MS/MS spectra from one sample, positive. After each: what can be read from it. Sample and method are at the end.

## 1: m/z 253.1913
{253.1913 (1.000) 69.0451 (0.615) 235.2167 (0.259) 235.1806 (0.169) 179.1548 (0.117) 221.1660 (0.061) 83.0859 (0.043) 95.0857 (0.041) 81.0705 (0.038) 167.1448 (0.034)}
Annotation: Likely 11-imidazol-1-ylundecanoic acid, O=C(O)CCCCCCCCCCn1ccnc1 or a close isomer (C14H24N2O2, [M+H]+). RT 2.1 min.
Peak assignments: 253.1913 precursor | 235.1806 C14H23N2O+ (H2O lost) | 221.1660 C13H21N2O+ (CH4O lost) | 179.1548 C11H19N2+ (C3H6O2 lost) | 95.0857 C7H11+ (C7H14N2O2 lost) | 83.0859 C6H11+ (C8H14N2O2 lost) | 81.0705 C6H9+ (C8H16N2O2 lost) | 69.0451 C3H5N2+ (C11H20O2 lost)
Possible structures for C14H24N2O2 [M+H]+ (probability): 11-imidazol-1-ylundecanoic acid, O=C(O)CCCCCCCCCCn1ccnc1, p=72% | other, p=28%

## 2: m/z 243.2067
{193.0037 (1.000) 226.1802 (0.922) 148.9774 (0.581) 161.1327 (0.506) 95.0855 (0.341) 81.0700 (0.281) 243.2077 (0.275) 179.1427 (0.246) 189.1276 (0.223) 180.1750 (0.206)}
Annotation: Ion formula probably C13H27N2O2+. RT 2.1 min.
Peak assignments: 243.2077 precursor | 226.1802 C13H24NO2+ (NH3 lost) | 180.1750 C12H22N+ (CH5NO2 lost) | 179.1427 C12H19O+ (CH8N2O lost) | 161.1327 C12H17+ (CH10N2O2 lost) | 95.0855 C7H11+ (C6H16N2O2 lost) | 81.0700 C6H9+ (C7H18N2O2 lost)

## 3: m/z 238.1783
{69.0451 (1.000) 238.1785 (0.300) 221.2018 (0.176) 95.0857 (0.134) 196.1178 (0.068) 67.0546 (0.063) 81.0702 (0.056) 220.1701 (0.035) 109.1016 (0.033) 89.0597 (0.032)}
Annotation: Ion formula probably C12H25NNaO2+. Another ion of the same compound would help confirm this. RT 2.2 min.

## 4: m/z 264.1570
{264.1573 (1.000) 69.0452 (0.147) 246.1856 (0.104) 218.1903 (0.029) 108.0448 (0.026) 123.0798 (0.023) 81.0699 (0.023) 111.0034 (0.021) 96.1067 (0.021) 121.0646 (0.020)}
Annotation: Ion formula probably C13H23NNaO3+. Another ion of the same compound would help confirm this. RT 2.2 min.

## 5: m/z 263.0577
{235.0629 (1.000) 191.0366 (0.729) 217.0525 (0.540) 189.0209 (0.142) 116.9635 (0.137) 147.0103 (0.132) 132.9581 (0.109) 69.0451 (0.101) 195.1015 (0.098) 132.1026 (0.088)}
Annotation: Probably not a sample metabolite as such: iron adduct ion, FeC9H19O5+. RT 2.1 min.

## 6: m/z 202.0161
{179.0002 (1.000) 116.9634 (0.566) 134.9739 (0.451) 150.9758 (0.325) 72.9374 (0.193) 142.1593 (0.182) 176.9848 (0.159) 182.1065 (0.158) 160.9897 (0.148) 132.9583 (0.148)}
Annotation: Reads as inorganic or metal-containing ion. RT 2.1 min.

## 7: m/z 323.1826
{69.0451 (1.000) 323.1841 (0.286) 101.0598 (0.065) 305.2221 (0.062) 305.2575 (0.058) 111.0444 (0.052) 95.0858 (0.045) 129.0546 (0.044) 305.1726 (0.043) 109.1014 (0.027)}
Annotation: Ranked ion formulas (unconfirmed): C14H23N6O3+, score 0.73. Top candidate: [M+H]+ of C14H22N6O3. Assuming C14H23N6O3+: peaks explained: 305.1726 C14H21N6O2+, 129.0546 C6H9O3+, 111.0444 C6H7O2+, 101.0598 C5H9O2+, 95.0858 C7H11+, 69.0451 C3H5N2+. RT 2.1 min.

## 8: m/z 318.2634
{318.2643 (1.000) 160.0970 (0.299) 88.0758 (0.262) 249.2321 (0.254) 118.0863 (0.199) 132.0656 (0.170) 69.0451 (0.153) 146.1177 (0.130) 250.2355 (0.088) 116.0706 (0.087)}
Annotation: Ion formula probably C17H36NO4+. RT 2.1 min.
Peak assignments: 318.2643 precursor | 160.0970 C7H14NO3+ (C10H22O lost) | 146.1177 C7H16NO2+ (C10H20O2 lost) | 132.0656 C5H10NO3+ (C12H26O lost) | 118.0863 C5H12NO2+ | 116.0706 C5H10NO2+ | 88.0758 C4H10NO+

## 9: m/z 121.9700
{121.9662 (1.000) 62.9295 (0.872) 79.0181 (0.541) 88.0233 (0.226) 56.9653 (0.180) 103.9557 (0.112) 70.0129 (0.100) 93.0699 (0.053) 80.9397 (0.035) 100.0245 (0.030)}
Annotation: Unassigned. RT 2.3 min.

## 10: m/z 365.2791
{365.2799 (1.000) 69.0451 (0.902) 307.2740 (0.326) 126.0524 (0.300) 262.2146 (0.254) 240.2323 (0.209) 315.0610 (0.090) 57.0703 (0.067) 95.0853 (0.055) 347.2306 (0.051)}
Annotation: Fragments with one fitting formula: 95.0853 C7H11+, 69.0451 C3H5N2+, 57.0703 C4H9+. RT 2.1 min.

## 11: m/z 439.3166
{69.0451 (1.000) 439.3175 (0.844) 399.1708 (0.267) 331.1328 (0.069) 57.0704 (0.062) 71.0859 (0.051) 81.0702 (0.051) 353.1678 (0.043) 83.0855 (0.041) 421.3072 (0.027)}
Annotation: Ion formula probably C24H43N2O5+. RT 2.2 min.
Peak assignments: 439.3175 precursor | 83.0855 C6H11+ | 81.0702 C6H9+ | 71.0859 C5H11+ | 69.0451 C3H5N2+ | 57.0704 C4H9+

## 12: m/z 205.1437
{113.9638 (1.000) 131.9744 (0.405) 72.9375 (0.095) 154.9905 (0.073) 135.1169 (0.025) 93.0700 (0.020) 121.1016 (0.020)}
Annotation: Reads as inorganic or metal-containing ion. RT 2.3 min.

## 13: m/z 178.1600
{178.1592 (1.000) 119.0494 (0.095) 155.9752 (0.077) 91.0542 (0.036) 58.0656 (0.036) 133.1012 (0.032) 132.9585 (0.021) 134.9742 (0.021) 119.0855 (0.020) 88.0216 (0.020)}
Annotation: Ion formula probably C12H20N+. The call may need more than this one scan. RT 2.1 min.

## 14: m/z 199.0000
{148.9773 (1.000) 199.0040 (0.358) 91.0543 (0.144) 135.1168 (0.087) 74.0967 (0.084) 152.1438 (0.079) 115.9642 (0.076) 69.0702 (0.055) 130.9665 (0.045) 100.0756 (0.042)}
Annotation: Not annotated. RT 2.1 min.

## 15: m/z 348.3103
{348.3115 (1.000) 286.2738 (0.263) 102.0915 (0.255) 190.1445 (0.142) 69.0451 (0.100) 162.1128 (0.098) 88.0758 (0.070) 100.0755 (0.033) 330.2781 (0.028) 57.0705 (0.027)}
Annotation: Ion formula probably C19H42NO4+. RT 2.3 min.
Peak assignments: 348.3115 precursor | 286.2738 C17H36NO2+ (C2H6O2 lost) | 190.1445 C9H20NO3+ (C10H22O lost) | 162.1128 C7H16NO3+ (C12H26O lost) | 102.0915 C5H12NO+ | 100.0755 C5H10NO+ | 88.0758 C4H10NO+ | 57.0705 C4H9+
Possible structures for C19H42NO4 [M]+ (probability): CCCCCCCCCCCCOC(O)C[N+](C)(CCO)CCO, p=13% | other, p=87%

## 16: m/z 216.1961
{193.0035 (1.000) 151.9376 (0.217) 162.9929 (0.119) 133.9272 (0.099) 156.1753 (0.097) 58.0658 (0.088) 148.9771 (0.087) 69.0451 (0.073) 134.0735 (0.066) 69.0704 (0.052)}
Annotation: Ion formula probably C12H26NO2+. Some main peaks are unassigned, so the spectrum may be mixed. RT 2.2 min.

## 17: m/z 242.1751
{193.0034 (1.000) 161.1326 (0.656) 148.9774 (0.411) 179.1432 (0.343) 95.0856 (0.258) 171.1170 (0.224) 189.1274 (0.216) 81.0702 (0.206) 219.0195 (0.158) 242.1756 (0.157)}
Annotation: Ion formula probably C13H24NO3+. RT 2.2 min.
Peak assignments: 242.1756 precursor | 189.1274 C13H17O+ (2 H2O + NH3 lost) | 179.1432 C12H19O+ (CH5NO2 lost) | 171.1170 C13H15+ (H9NO3 lost) | 161.1326 C12H17+ (CH7NO3 lost) | 95.0856 C7H11+ (C6H13NO3 lost) | 81.0702 C6H9+ (C7H15NO3 lost)

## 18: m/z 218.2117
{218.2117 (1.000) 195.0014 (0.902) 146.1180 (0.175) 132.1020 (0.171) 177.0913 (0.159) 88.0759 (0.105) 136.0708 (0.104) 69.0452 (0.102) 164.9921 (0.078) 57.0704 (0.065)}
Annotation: Ion formula probably C12H28NO2+. RT 2.1 min.

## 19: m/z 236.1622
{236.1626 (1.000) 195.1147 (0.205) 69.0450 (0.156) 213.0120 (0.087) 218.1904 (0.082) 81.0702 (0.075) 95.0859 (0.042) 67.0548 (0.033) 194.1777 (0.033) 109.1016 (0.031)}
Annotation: Fragments with one fitting formula: 109.1016 C8H13+, 95.0859 C7H11+, 81.0702 C6H9+, 67.0548 C5H7+. RT 2.2 min.

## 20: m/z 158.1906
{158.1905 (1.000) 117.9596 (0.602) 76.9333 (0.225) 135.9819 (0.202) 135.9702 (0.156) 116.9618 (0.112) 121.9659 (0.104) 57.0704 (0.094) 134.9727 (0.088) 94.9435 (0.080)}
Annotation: Ion formula probably C10H24N+. RT 2.1 min.

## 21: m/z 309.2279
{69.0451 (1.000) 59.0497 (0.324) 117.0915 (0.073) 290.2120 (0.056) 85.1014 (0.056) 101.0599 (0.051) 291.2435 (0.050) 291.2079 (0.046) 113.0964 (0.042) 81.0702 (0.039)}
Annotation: Ranked ion formulas (unconfirmed): C16H29N4O2+, score 0.17. Fragments with one fitting formula: 117.0915 C6H13O2+, 101.0599 C5H9O2+, 85.1014 C6H13+, 69.0451 C3H5N2+, 59.0497 C3H7O+. RT 2.1 min.

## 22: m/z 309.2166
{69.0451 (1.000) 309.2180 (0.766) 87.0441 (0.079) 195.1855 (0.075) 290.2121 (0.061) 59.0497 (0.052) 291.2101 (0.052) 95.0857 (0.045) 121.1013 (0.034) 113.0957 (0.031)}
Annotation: Ion formula probably C17H29N2O3+. RT 2.1 min.
Peak assignments: 309.2180 precursor | 195.1855 C12H23N2+ (C5H6O3 lost) | 95.0857 C7H11+ | 87.0441 C4H7O2+ | 69.0451 C3H5N2+ | 59.0497 C3H7O+
Possible structures for C17H28N2O3 [M+H]+ (probability): CC(C)(C)OC(=O)NC=CC(=N)OCCC(C1CC1)C1CC1, p=10% | CC(C)(C)OC(=O)N=CC=C(N)OCCC(C1CC1)C1CC1, p=5% | other, p=85%

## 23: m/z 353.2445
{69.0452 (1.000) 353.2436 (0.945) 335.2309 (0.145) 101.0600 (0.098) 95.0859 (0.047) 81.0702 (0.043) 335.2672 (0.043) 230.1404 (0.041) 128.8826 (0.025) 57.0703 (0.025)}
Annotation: Ranked ion formulas (unconfirmed): C19H33N2O4+, score 0.79. Top candidate: [M+H]+ of C19H32N2O4. Assuming C19H33N2O4+: peaks explained: 101.0600 C5H9O2+, 95.0859 C7H11+, 81.0702 C6H9+, 69.0452 C3H5N2+. RT 2.2 min.

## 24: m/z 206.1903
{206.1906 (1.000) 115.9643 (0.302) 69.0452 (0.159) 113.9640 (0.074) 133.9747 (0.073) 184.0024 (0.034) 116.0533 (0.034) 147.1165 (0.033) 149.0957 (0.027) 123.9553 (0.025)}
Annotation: Mass differences fit C3H9N to 147.1165. Fragments with one fitting formula: 147.1165 C11H15+. RT 2.2 min.

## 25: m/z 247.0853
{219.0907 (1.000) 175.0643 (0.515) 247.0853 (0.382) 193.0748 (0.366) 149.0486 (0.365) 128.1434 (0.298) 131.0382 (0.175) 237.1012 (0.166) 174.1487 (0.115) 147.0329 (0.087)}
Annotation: Probably not a sample metabolite as such: calcium adduct ion, CaC9H19O5+. RT 2.0 min.

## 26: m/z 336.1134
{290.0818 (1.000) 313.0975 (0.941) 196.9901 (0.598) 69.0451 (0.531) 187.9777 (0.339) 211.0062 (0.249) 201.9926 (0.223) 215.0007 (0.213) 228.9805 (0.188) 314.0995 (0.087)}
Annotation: Fragments with one fitting formula: 69.0451 C3H5N2+. RT 2.1 min.

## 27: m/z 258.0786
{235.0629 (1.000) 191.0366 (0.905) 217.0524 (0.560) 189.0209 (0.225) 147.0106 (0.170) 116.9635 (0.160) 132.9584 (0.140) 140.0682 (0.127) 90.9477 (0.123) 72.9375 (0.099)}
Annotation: Probably not a sample metabolite as such: iron adduct ion, FeC10H20NO3+. RT 2.0 min.

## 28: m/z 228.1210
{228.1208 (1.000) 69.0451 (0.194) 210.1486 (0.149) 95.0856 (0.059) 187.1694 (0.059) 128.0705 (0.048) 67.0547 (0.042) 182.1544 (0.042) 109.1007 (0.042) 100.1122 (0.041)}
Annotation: Fragments with one fitting formula: 109.1007 C8H13+, 100.1122 C6H14N+, 69.0451 C3H5N2+. RT 2.1 min.

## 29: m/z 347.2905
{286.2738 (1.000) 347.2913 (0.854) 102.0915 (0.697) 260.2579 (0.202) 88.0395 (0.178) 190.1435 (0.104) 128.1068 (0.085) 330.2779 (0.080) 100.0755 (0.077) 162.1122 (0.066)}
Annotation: Ion formula probably C18H39N2O4+. RT 2.2 min.
Peak assignments: 347.2913 precursor | 286.2738 C17H36NO2+ (CH3NO2 lost) | 260.2579 C15H34NO2+ (C3H5NO2 lost) | 190.1435 C9H20NO3+ (C9H19NO lost) | 162.1122 C7H16NO3+ (C11H23NO lost) | 128.1068 C7H14NO+ | 102.0915 C5H12NO+ | 100.0755 C5H10NO+ | 88.0395 C3H6NO2+

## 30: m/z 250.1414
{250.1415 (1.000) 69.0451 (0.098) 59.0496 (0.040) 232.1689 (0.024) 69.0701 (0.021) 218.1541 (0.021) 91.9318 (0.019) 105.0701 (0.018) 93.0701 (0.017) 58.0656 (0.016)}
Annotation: Fragments with one fitting formula: 93.0701 C7H9+, 69.0701 C5H9+, 69.0451 C3H5N2+, 59.0496 C3H7O+, 58.0656 C3H8N+. RT 2.1 min.

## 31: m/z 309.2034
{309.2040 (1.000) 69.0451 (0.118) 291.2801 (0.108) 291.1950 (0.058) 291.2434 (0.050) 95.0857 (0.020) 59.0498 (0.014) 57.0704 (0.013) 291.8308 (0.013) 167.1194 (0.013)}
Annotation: Fragments with one fitting formula: 95.0857 C7H11+, 69.0451 C3H5N2+, 59.0498 C3H7O+, 57.0704 C4H9+. RT 2.3 min.

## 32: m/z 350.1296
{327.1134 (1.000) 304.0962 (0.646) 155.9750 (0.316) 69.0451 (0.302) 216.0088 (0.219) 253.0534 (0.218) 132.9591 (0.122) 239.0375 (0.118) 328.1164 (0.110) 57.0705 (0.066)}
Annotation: Fragments with one fitting formula: 69.0451 C3H5N2+, 57.0705 C4H9+. RT 2.1 min.

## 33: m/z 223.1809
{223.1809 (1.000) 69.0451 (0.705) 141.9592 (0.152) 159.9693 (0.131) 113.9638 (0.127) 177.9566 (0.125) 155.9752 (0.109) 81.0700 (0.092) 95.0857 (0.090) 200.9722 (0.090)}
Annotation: Ion formula probably C13H23N2O+. RT 2.1 min.
Peak assignments: 223.1809 precursor | 95.0857 C7H11+ (C6H12N2O lost) | 81.0700 C6H9+ (C7H14N2O lost) | 69.0451 C3H5N2+ (C10H18O lost)

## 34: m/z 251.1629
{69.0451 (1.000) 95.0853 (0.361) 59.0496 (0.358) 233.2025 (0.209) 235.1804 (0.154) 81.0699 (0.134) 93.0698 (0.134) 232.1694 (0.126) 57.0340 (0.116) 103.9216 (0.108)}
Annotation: Fragments with one fitting formula: 95.0853 C7H11+, 93.0698 C7H9+, 81.0699 C6H9+, 59.0496 C3H7O+, 57.0340 C3H5O+. RT 2.1 min.

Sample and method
Mass spectrometer: Q Exactive
This injection: run type: blank
Data set: ONR Primary - Rat - fecal
Repository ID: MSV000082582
